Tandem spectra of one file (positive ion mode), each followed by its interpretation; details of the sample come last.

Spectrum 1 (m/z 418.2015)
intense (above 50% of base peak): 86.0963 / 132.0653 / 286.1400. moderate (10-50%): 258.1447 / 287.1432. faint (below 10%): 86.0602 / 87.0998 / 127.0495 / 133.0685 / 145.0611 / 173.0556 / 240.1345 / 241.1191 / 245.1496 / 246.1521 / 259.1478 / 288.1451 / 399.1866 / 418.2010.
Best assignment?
C17H29N4O8+; most likely C17H28N4O8 as [M+H]+. No structure assigned. The selected precursor is its M+1 isotope peak. Confidence 0.87. tR 2.4 min.

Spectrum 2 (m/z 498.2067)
intense (above 50% of base peak): 120.0792 / 132.0649 [C5H10NO3+] / 255.1138 / 283.1056 [C13H17NO6+•] / 285.1243 [C19H15N3+•] / 303.1340 [C16H19N2O4+] / 414.1711. moderate (10-50%): 156.0707 / 174.0753 [C7H12NO4+] / 189.0880 / 256.1126 / 286.1363 / 313.1188 / 321.1464 / 332.1315 / 336.1544 [C16H22N3O5+] / 349.1412 [C20H19N3O3+•] / 415.1623 / 444.1747 [C22H26N3O7+] / 462.1927 / 480.1950 [C22H30N3O9+] / 498.2101 [C22H32N3O10+ precursor].
Identity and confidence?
Ion formula probably C22H32N3O10+. Confidence 0.52. tR 2.4 min.

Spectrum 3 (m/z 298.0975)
intense (above 50% of base peak): 136.0616 [C5H6N5+]. moderate (10-50%): 137.0639. faint (below 10%): 75.0256 [C3H7S+] / 95.0847 [C7H11+] / 117.0453 [C7H5N2+] / 139.0895 / 145.0350 / 163.0398 / 164.0450 [C7H6N3O2+] / 166.1154 / 169.0626 / 170.9659 / 178.1267 / 187.0611 [C9H7N4O+] / 200.1050 / 202.9446 / 208.1395 / 211.0901 [C10H15N2OS+] / 234.1278 / 283.1809 / 288.0222 / 298.0947 [C11H16N5O3S+ precursor].
Identity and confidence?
[M+H]+ of C11H15N5O3S; best candidate, uncertain: 5'-methylthioadenosine, CSCC1OC(n2cnc3c(N)ncnc32)C(O)C1O. Class: 5'-deoxyribonucleosides. Confidence 0.56. tR 2.4 min.
Candidates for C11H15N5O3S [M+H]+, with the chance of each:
  0.56 5'-methylthioadenosine, CSCC1OC(n2cnc3c(N)ncnc32)C(O)C1O
  0.08 CSC1C(O)C(CO)OC1n1cnc2c(N)ncnc21
  0.36 none of these

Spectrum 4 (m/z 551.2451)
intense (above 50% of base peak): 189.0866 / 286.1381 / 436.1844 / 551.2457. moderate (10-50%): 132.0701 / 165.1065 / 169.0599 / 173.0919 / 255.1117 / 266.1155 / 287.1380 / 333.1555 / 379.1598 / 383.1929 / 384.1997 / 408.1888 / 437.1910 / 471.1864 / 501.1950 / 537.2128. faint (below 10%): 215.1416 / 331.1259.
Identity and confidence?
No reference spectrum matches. No confident formula. Low-mass fragments fit 173.0919 C7H13N2O3+, 169.0599 C7H9N2O3+. tR 2.4 min.

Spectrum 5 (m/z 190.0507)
intense (above 50% of base peak): 162.0554 [C9H8NO2+] / 190.0496 [C10H8NO3+ precursor]. moderate (10-50%): 144.0443 [C9H6NO+] / 163.0589. faint (below 10%): 84.0784 / 94.0641 / 108.9498 / 109.0733 / 115.0573 / 128.0659 / 129.9523 / 140.9429 / 143.0828 / 143.9743 / 145.0436 / 160.0773 / 162.0051 / 169.0767 / 171.0617 / 172.0389 / 183.0219.
Best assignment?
C10H8NO3+; most likely C10H7NO3 as [M+H]+. No structure assigned. This scan alone may not settle the call. Confidence 0.81. tR 2.4 min.
Candidates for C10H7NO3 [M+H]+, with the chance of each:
  0.47 Kynurenic acid, O=C(O)c1cc(=O)c2ccccc2[nH]1
  0.09 8-hydroxy-2-quinolinecarboxylic acid, O=C(O)c1ccc2cccc(O)c2n1
  0.44 none of these

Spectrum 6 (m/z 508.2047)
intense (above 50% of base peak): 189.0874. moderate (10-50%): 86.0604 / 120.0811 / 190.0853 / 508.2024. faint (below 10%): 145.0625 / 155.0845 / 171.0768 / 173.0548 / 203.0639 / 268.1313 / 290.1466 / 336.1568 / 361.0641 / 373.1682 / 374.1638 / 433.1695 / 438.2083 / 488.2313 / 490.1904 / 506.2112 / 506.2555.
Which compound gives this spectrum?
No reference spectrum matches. Formula candidates: C28H28F2N3O4+, score 0.08. Low-mass fragments fit 155.0845 C12H11+, 120.0811 C8H10N+, 86.0604 C4H8NO+. tR 2.4 min.

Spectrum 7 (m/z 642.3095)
intense (above 50% of base peak): 642.3094 [C27H44N7O11+ precursor]. moderate (10-50%): 217.1191 [C10H13N6+] / 274.1407 [C12H16N7O+]. faint (below 10%): 127.0859 [C6H11N2O+] / 155.0831 / 169.1337 [C9H17N2O+] / 197.1273 [C10H17N2O2+] / 218.1235 / 224.1034 / 252.0983 / 254.1501 [C12H20N3O3+] / 256.1302 [C12H14N7+] / 270.1088 / 323.1708 / 341.1824 / 369.1789 / 398.2037 / 426.2016 / 427.2067 / 470.2651 / 527.2847 / 624.3000 [C27H42N7O10+].
Identity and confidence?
C27H44N7O11+; most likely C27H43N7O11 as [M+H]+. No structure assigned. Confidence 0.76. tR 2.4 min.

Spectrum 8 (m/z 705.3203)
intense (above 50% of base peak): 286.1401 / 705.3218 [C31H45N8O11+ precursor]. moderate (10-50%): 189.0881 [C8H9N6+] / 266.1136 / 270.1457 [C13H16N7+] / 420.1893 / 537.2667. faint (below 10%): 171.0764 [C7H11N2O3+] / 183.0780 / 252.1363 / 267.1152 / 287.1428 / 335.1704 / 336.1755 / 363.1640 / 392.1911 / 436.1876 / 440.2185 / 517.2457 [C29H33N4O5+] / 538.2705 / 539.2762 / 687.3059 [C31H43N8O10+].
What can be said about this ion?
Ion formula probably C31H45N8O11+. Confidence 0.81. tR 2.4 min.

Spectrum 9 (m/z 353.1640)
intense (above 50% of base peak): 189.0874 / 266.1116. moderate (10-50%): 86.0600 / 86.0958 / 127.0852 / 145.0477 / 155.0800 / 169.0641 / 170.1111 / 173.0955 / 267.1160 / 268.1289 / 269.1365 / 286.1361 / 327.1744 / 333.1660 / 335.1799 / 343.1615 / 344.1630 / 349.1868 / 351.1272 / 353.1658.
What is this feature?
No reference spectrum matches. No confident formula. Low-mass fragments fit 86.0958 C5H12N+, 86.0600 C4H8NO+. tR 2.4 min.

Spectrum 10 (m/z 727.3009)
intense (above 50% of base peak): 727.3023 [C31H44N8NaO11+ precursor]. faint (below 10%): 78.0468 [C6H6+•] / 155.0796 / 189.0885 / 203.1009 [C7H12N6Na+] / 229.1205 [C13H15N3O+•] / 270.1404 [C7H20N5O6+] / 286.1408 / 315.1485 / 355.1379 / 355.1664 / 373.1734 / 374.1773 / 401.1458 / 414.1777 / 430.1765 / 502.2389 / 559.2479 / 560.2506 / 573.2272 / 670.2788 / 725.3461.
Annotation?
C31H44N8NaO11+; most likely C31H44N8O11 as [M+Na]+. No structure assigned. This ion alone may not settle the call. Confidence 0.75. tR 2.5 min.

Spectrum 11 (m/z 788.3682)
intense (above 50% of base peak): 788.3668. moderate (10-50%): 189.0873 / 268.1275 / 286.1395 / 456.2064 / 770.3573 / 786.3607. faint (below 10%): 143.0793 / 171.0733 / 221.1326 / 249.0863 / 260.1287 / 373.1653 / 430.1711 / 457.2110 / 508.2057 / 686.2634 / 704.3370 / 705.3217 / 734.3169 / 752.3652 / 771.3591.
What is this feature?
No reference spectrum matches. No confident formula. Losses from the precursor: H2O to 770.3573. tR 2.5 min.

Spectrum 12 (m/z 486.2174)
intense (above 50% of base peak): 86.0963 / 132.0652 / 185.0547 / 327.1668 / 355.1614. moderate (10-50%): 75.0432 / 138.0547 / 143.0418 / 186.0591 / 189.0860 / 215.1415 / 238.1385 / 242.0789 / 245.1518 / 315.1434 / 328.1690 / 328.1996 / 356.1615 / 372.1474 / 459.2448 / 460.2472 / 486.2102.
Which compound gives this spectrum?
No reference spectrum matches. No confident formula. Low-mass fragments fit 138.0547 C7H8NO2+, 132.0652 C5H10NO3+, 86.0963 C5H12N+, 75.0432 C3H7O2+. tR 2.5 min.

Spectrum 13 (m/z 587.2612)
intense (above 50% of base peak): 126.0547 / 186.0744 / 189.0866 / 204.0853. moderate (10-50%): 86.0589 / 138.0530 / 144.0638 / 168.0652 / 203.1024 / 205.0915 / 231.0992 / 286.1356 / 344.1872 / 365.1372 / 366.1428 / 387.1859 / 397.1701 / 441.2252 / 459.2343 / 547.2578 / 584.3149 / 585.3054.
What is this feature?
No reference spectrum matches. No confident formula. Low-mass fragments fit 168.0652 C8H10NO3+, 126.0547 C6H8NO2+. tR 2.5 min.

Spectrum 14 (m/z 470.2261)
intense (above 50% of base peak): 189.0869 [C7H13N2O4+]. moderate (10-50%): 86.0595 [C4H8NO+] / 190.0895 / 302.1682 / 470.2252 [C20H32N5O8+ precursor]. faint (below 10%): 86.0947 / 128.0717 / 152.0741 / 189.0473 / 284.1841 [C15H26NO4+] / 315.1466 / 339.1657 [C15H23N4O5+] / 342.1695 / 348.1685 / 392.3057 / 396.2003 / 430.7207 / 438.2469 / 452.1883 / 461.7130 / 468.1514 / 468.2932.
What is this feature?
C20H32N5O8+; most likely C20H31N5O8 as [M+H]+. No structure assigned. This scan alone may not settle the call. Confidence 0.74. tR 2.5 min.
Candidates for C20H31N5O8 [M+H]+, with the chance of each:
  0.10 CC(C)CC(NC(=O)CNC(=O)CNC(=O)C1CCC(=O)N1)C(=O)N1CC(O)CC1C(=O)O (in silico)
  0.90 none of these

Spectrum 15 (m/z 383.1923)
intense (above 50% of base peak): 215.1378 [C10H19N2O3+] / 337.1862 [C16H25N4O4+] / 383.1904 [C17H27N4O6+ precursor]. moderate (10-50%): 266.1126 [C12H16N3O4+] / 338.1886 / 365.1810 [C17H25N4O5+]. faint (below 10%): 113.0712 / 127.0897 / 141.0661 / 147.0961 / 169.0603 [C7H9N2O3+] / 169.1351 / 183.0820 / 216.1415 / 219.0636 / 267.1166 / 272.1576 / 277.1435 / 285.1705 / 313.2112 / 344.1951 / 351.0121.
Best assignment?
C17H27N4O6+; most likely C17H26N4O6 as [M+H]+. No structure assigned. Confidence 0.87. tR 2.5 min.
Candidates, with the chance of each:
  0.19 CC(C)C(NC(=O)C1CCCN1C(=O)CNC(=O)C1CCC(=O)N1)C(=O)O as [M+H]+ (in silico)
  0.03 CC(C)C(NC(=O)C1CCCN1C(=O)CNC(=O)C(N)CCC(=O)O)C(=O)O as [M+H-H2O]+ (in silico)
  0.78 none of these

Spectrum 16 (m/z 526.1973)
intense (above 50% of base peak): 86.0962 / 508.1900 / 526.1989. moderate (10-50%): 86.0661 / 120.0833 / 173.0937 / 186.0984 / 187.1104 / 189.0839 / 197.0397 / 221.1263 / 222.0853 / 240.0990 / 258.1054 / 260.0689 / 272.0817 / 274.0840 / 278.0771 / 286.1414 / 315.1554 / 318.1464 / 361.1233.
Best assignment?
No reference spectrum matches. No confident formula. Low-mass fragments fit 86.0962 C5H12N+. tR 2.5 min.

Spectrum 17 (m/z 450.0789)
intense (above 50% of base peak): 370.1211 [C19H20N3O3S+] / 450.0791 [C19H20N3O6S2+ precursor]. moderate (10-50%): 139.0848 / 171.0736 / 226.0303 [C5H12N3O3S2+] / 228.0275 / 229.1022 / 237.1062 / 251.1379 / 265.0900 / 269.0729 [C15H13N2OS+] / 358.1376 [C18H20N3O5+] / 371.1308 / 372.1192 [C18H18N3O6+] / 407.1324 / 447.2156. faint (below 10%): 189.0888 [C10H11N3O+•] / 236.0987 / 271.0834 / 287.1287 / 392.1867 / 409.2863.
Identity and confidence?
C19H20N3O6S2+; most likely C19H19N3O6S2 as [M+H]+. No structure assigned. This scan alone may not settle the call. Confidence 0.71. tR 2.5 min.

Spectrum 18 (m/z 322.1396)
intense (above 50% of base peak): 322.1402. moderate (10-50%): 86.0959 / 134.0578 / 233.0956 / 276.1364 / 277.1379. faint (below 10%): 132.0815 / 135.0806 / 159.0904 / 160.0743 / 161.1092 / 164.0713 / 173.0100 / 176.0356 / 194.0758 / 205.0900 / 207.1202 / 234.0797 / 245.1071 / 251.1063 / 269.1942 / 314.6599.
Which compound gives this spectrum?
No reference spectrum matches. No confident formula. Low-mass fragments fit 135.0806 C9H11O+, 86.0959 C5H12N+. tR 2.6 min.

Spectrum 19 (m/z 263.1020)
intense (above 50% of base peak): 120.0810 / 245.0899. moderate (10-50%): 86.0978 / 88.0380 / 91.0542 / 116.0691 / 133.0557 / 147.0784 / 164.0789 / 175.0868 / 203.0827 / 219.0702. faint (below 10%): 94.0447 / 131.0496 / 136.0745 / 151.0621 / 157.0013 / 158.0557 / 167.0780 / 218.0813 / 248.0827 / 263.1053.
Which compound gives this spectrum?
Ion formula C13H15N2O4+; adduct and structure open. This scan alone may not settle the call. tR 2.6 min.

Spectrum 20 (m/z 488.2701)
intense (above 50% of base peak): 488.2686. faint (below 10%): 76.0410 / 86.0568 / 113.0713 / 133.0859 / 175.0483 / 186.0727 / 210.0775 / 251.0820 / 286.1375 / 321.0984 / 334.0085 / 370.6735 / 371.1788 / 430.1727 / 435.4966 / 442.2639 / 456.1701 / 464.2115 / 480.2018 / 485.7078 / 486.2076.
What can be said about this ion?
Ion formula probably C20H42NO12+. This ion alone may not settle the call. tR 2.6 min.

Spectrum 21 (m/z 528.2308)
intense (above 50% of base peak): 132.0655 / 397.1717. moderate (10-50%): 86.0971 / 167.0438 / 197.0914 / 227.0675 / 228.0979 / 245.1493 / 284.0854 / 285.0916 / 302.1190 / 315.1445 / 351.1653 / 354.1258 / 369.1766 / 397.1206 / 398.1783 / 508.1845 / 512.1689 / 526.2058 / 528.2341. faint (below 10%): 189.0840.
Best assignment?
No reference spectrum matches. Formula candidates: C20H39N3O11P+, score 0.11. Low-mass fragments fit 132.0655 C5H10NO3+. tR 2.6 min.

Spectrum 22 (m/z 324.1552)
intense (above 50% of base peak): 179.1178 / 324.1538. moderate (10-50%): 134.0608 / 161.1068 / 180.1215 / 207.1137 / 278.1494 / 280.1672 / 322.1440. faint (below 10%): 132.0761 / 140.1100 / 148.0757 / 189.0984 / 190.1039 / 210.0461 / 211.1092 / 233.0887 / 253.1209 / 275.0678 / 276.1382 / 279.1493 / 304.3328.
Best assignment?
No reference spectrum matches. No confident formula. Losses from the precursor: CH2O2 to 278.1494. Low-mass fragments fit 161.1068 C10H13N2+. tR 2.6 min.

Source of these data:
Species: Homo sapiens
Mass spectrometer: maXis
Study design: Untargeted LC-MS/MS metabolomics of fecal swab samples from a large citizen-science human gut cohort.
Clinical group: unhealthy (not otherwise specified)
Material: feces
Extract: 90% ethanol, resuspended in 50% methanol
Data set: AmericanGut3K dataset
